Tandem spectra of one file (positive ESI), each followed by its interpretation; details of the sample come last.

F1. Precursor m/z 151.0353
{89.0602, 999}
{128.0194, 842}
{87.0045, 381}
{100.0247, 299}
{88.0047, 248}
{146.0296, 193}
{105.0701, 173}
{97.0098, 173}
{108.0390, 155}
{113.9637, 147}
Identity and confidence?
Not annotated. Observed at 68 s.

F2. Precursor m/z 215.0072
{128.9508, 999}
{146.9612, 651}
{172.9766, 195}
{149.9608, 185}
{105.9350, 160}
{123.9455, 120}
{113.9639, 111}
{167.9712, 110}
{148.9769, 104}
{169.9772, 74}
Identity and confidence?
Reads as inorganic or metal-containing ion. (p = 0.80). Observed at 68 s.

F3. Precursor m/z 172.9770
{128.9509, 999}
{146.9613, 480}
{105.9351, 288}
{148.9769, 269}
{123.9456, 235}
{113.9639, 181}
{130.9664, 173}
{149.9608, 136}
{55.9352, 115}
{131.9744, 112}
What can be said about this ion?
Reads as inorganic or metal-containing ion. (p = 0.80). Observed at 68 s.

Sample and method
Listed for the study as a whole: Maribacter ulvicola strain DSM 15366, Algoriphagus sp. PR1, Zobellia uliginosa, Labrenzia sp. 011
Medium: marine broth
Extract: SPE with methanol steps (20, 50, 100%)
Title: SPE extracts of four marine bacteria cultured in marine broth
